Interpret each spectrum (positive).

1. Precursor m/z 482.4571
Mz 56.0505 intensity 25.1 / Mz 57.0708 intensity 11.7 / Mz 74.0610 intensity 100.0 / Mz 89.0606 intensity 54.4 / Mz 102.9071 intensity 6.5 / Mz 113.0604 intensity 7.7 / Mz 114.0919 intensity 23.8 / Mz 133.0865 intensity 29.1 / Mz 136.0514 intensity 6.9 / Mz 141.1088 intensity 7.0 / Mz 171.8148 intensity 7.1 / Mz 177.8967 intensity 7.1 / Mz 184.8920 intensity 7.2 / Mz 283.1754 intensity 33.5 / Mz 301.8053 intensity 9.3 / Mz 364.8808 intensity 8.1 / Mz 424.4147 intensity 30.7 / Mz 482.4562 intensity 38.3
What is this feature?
Fragments: 114.0919 C6H12NO+, 113.0604 C6H9O2+, 74.0610 C3H8NO+, 57.0708 C4H9+, 56.0505 C3H6N+. Ion formula probably C30H60NO3+. tR 268 s. CE 40.

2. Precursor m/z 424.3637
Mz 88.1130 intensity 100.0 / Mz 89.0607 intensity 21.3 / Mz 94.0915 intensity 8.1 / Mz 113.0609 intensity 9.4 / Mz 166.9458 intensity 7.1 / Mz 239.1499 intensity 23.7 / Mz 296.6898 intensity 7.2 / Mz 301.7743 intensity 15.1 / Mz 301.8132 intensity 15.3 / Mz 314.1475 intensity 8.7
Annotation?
Fragments: 239.1499 C10H23O6+, 113.0609 C6H9O2+. Ion formula probably C22H50NO6+. Class: Organooxygen compounds. tR 266 s. CE 40.

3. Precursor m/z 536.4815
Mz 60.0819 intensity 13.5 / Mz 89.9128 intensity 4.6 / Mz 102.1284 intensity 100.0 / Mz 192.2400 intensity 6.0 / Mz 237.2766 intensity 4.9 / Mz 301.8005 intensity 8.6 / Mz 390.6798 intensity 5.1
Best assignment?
Candidate ion formulas, none certain: C37H62NO+ 0.10. Fragments with one fitting formula: 102.1284 C6H16N+. tR 257 s. CE 40.

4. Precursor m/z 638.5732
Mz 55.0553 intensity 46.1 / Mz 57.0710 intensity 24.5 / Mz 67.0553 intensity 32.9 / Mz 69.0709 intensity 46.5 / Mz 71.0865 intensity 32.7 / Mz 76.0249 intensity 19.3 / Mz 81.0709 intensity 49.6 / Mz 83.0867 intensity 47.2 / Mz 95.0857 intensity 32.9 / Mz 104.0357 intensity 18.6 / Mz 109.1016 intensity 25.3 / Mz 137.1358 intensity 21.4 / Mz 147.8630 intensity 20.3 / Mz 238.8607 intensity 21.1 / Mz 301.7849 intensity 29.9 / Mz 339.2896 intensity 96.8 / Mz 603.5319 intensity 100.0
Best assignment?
Fragments: 95.0857 C7H11+, 83.0867 C6H11+, 81.0709 C6H9+, 69.0709 C5H9+, 67.0553 C5H7+, 55.0553 C4H7+. Ion formula probably C39H76NO5+. Class: Glycerolipids. tR 251 s. CE 40.

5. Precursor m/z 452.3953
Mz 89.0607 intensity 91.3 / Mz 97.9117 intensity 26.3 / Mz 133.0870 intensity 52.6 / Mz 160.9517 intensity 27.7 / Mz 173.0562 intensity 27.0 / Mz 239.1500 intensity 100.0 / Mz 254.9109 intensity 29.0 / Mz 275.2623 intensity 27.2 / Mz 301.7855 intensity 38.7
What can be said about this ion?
Ion formula probably C24H54NO6+. The call may need more than this one scan. tR 267 s. CE 40.
Candidates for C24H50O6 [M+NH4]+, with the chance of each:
  CCCCCCCCCCCCCCOCCOCCOCCOCCOCCO: 24%
  other: 76%

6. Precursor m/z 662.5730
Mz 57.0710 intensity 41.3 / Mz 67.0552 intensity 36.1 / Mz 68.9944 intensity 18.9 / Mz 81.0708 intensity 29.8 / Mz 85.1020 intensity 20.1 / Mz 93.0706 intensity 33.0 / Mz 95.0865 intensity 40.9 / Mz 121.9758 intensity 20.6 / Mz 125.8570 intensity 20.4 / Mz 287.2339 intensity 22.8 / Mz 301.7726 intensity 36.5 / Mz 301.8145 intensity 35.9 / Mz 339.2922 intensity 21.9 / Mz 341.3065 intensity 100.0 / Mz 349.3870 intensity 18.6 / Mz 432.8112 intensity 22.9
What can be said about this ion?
Ion formula probably C41H76NO5+. tR 251 s. CE 40.

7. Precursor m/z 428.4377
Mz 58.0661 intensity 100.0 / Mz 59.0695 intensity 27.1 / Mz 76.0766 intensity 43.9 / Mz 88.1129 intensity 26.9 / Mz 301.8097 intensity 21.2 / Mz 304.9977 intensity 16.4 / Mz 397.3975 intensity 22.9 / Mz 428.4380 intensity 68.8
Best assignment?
Ion formula probably C27H56NO2+. What was isolated is the M+2 isotope of that ion. tR 267 s. CE 40.

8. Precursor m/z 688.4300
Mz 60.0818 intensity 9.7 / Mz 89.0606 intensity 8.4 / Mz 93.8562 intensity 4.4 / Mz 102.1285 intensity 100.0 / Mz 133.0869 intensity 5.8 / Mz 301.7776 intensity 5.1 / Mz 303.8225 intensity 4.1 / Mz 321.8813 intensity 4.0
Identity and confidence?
Candidate ion formulas, none certain: C32H66NO12S+ 0.55. Under C32H66NO12S+: peaks explained: 133.0869 C6H13O3+, 89.0606 C4H9O2+. tR 263 s. CE 40.

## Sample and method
Mass spectrometer: Thermo Q Exactive HF hybrid Orbitrap
Run type: blank
Data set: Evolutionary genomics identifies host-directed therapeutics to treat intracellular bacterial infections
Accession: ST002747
